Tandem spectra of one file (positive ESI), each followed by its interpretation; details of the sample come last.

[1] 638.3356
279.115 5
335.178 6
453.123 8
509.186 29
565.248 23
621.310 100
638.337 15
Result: Ion formula probably C33H54NO7P2+. (p = 0.59). Elutes at 293 s.
Possible structures for C33H50O7P2 [M+NH4]+ (probability): CC(C)(C)c1ccc(OP2OCC3(CO2)COP(=O)(Oc2ccc(C(C)(C)C)cc2C(C)(C)C)OC3)c(C(C)(C)C)c1, p=0.30 | something else, p=0.70
Peak formulas, by exact mass: 279.115 C15H20O3P+ | 453.123 C21H27O7P2+ | 509.186 C25H35O7P2+ | 565.248 C29H43O7P2+ | 621.310 C33H51O7P2+ | 638.337 C33H54NO7P2+ (precursor)

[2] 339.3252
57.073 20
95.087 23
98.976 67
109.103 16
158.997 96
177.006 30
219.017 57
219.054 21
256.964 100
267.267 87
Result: Unassigned. Elutes at 295 s.

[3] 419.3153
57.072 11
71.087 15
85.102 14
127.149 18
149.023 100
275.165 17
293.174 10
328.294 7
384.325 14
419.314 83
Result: Likely formula C26H42O4 ([M+H]+, ion C26H43O4+). Class: Benzene and substituted derivatives. A better scan would help confirm this. (p = 0.76). Elutes at 296 s.
Peak formulas, by exact mass: 127.149 C9H19+ | 149.023 C8H5O3+ | 275.165 C17H23O3+ | 293.174 C17H25O4+ | 419.314 C26H43O4+ (precursor)

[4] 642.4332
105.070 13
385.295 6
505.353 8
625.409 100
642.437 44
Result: Ion formula probably C38H60NO7+. (p = 0.51). Elutes at 300 s.
Possible structures for C38H56O7 [M+NH4]+ (probability): CCCCCCCCCCCCCCCC(=O)OCC(O)C1OC(c2ccc(C)cc2)OC2COC(c3ccc(C)cc3)OC21 (in silico), p=0.10 | something else, p=0.90
Peak formulas, by exact mass: 105.070 C8H9+ | 385.295 C22H41O5+ | 505.353 C30H49O6+ | 625.409 C38H57O7+ | 642.437 C38H60NO7+ (precursor)

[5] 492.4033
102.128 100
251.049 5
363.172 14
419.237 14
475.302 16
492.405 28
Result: Small ions: 102.128 C6H16N+. Ranked ion formulas (unconfirmed): C30H54NO4+ (35% of fragment height). Elutes at 303 s.

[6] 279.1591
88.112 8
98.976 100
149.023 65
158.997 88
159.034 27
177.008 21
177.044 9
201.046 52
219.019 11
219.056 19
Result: Probably not a sample metabolite as such: calcium adduct ion, CaC10H27N2O4+. (p = 0.73). Elutes at 305 s.

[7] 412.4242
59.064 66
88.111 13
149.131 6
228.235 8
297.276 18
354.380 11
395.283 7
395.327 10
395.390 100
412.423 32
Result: Unassigned. Elutes at 306 s.

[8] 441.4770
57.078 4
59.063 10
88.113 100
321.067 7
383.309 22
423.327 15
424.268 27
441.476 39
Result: Small ions: 88.113 C5H14N+. Ranked ion formulas (unconfirmed): C28H61N2O+ (30% of fragment height). Elutes at 306 s.

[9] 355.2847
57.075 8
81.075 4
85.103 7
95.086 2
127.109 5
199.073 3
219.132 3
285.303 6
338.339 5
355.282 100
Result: Ion formula probably C21H39O4+. May be an in-source fragment. Elutes at 307 s.

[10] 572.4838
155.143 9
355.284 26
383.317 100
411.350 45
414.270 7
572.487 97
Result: Ranked ion formulas (unconfirmed): C40H62NO+ (54% of fragment height). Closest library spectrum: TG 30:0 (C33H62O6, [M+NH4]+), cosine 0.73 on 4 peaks; too weak to name it. Elutes at 308 s.

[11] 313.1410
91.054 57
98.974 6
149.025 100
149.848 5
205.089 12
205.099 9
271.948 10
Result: Ion formula probably C19H21O4+. A better scan would help confirm this. Elutes at 310 s.

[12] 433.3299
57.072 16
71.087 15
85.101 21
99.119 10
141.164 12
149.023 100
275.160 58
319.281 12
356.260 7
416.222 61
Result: Small ions: 141.164 C10H21+, 85.101 C6H13+. Elutes at 310 s.

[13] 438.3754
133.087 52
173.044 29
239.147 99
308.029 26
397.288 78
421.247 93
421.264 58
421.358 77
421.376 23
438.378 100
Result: Ion formula probably C23H52NO6+. A better scan would help confirm this. Elutes at 311 s.

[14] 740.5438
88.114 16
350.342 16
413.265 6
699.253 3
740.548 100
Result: Ion formula probably C38H79NO10P+. (p = 0.52). Elutes at 312 s.
Peak formulas, by exact mass: 350.342 C23H44NO+ | 413.265 C19H42O7P+ | 740.548 C38H79NO10P+ (precursor)

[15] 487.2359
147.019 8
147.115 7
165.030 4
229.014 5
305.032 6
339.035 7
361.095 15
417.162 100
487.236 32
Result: Likely formula C24H40O6P2 ([M+H]+, ion C24H41O6P2+). (p = 0.76). Elutes at 314 s.
Possible structures for C24H40O6P2 [M+H]+ (probability): CC(C)(C)COP1OCC2(CO1)COP(Oc1ccc(C(C)(C)C)cc1C(C)(C)C)OC2 (in silico), p=0.20 | something else, p=0.80
Peak formulas, by exact mass: 361.095 C15H23O6P2+ | 417.162 C19H31O6P2+ | 487.236 C24H41O6P2+ (precursor)

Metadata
Species: Homo sapiens
Clinical group: retinal detachment
Material: vitreous body
Method: positive mode
Title: Metabolomics Workbench ST000699 - GNPS - Human vitreous amino acid & lipid analysis
Tags: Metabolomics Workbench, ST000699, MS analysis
